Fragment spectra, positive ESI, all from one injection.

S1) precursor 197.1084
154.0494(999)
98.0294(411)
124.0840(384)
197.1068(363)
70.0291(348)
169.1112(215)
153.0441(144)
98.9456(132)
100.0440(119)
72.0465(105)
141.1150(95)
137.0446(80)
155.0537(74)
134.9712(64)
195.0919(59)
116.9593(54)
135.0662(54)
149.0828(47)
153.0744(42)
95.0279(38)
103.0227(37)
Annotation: Unknown. RT 4.7 min.

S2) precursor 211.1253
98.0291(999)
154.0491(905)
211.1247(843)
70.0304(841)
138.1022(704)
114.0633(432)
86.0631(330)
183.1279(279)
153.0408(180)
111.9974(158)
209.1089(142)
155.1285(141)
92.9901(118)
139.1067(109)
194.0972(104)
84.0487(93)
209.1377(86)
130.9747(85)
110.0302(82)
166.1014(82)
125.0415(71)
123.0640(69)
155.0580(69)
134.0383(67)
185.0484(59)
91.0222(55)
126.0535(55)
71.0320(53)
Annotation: Losses from the precursor: NH3 to 194.0972. RT 4.7 min.

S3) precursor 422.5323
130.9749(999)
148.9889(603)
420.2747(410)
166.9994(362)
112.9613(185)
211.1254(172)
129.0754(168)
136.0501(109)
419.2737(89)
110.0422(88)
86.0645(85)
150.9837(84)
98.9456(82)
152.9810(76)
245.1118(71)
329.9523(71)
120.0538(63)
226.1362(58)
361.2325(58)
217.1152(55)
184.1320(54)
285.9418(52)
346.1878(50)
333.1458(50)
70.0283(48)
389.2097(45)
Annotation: Reads as inorganic or metal-containing ion. Confidence 0.80. RT 4.8 min.

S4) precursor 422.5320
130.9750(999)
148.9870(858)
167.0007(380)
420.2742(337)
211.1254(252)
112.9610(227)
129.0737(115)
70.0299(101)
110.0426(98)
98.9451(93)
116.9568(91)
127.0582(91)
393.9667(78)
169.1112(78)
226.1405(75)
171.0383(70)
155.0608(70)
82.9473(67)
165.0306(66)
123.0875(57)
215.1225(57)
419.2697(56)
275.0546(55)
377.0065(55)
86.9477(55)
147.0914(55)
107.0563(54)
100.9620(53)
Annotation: Reads as inorganic or metal-containing ion. Confidence 0.80. RT 4.8 min.

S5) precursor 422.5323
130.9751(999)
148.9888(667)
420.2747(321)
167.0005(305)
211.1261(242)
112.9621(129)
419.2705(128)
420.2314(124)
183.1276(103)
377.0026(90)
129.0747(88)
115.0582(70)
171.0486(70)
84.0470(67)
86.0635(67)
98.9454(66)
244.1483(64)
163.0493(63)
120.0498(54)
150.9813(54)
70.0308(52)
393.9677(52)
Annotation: Reads as inorganic or metal-containing ion. Confidence 0.80. RT 4.8 min.

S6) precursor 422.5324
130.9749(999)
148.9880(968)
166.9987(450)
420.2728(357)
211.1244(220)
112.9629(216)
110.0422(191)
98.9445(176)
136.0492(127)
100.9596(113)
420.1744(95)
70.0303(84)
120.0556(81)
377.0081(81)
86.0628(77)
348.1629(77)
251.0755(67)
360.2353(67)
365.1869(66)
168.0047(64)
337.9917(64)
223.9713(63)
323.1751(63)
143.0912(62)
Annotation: Reads as inorganic or metal-containing ion. Confidence 0.80. RT 4.9 min.

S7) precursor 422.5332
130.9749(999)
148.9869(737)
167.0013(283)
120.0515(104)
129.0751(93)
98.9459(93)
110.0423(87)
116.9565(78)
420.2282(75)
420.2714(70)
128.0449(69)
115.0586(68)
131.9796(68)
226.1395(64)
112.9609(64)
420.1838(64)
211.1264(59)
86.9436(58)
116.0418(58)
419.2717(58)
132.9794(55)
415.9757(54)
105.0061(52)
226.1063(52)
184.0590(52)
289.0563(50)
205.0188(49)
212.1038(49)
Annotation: Reads as inorganic or metal-containing ion. Confidence 0.80. RT 4.9 min.

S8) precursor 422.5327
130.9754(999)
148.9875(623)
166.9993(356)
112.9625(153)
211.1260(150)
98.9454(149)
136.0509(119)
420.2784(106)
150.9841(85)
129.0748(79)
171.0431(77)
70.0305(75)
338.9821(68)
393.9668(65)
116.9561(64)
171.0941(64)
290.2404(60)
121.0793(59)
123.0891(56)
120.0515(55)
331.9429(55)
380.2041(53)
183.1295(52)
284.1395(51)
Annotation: Reads as inorganic or metal-containing ion. Confidence 0.80. RT 4.9 min.

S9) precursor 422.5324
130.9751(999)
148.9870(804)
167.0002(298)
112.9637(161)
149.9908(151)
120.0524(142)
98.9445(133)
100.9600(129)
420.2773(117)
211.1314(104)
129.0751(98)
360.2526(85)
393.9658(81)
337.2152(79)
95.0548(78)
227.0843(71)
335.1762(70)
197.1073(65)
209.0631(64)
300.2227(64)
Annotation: Reads as inorganic or metal-containing ion. Confidence 0.80. RT 5.0 min.

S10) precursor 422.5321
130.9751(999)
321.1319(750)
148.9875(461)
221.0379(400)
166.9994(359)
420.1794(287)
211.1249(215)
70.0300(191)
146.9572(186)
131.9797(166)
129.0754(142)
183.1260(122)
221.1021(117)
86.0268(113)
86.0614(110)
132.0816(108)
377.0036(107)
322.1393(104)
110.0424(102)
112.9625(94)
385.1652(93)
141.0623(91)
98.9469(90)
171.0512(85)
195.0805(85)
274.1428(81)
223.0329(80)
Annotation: Reads as inorganic or metal-containing ion. This scan alone may not settle the call. Confidence 0.78. RT 5.2 min.

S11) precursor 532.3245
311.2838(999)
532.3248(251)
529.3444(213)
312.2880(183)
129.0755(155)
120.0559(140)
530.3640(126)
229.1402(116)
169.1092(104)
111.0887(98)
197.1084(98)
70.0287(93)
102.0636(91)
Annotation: Fragments with one fitting formula: 70.0287 C3H4NO+. RT 5.6 min.

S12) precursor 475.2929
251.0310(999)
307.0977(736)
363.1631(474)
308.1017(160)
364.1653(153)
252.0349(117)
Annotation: Tentative composition C26H35N8O+. This ion alone may not settle the call. Much of the strong signal is not assigned to this ion. RT 5.6 min.

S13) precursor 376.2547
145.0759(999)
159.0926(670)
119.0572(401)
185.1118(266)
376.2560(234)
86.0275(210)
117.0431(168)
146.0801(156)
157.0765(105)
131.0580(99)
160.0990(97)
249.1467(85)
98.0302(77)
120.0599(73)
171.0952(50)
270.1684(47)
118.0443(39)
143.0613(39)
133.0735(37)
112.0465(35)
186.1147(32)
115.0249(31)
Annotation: Fragments with one fitting formula: 157.0765 C10H9N2+, 145.0759 C9H9N2+. RT 5.6 min.

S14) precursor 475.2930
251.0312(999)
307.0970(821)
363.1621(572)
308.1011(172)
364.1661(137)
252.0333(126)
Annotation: Tentative composition C26H35N8O+. This ion alone may not settle the call. Much of the strong signal is not assigned to this ion. RT 5.7 min.

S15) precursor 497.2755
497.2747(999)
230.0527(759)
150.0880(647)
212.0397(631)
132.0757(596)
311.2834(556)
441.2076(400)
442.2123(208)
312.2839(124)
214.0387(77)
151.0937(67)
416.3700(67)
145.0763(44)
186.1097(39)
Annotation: Tentative composition C26H34N8NaO+. This scan alone may not settle the call. RT 5.7 min.

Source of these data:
Organism: Propionibacterium sp.
Acquired on: impact HD
Extract: SPE HLB, 100% MeOH elution
Medium: TSB
Material: culture extract of skin isolate
Setting: human skin isolate
Study: Human Skin Microbiome Isolates
Tags: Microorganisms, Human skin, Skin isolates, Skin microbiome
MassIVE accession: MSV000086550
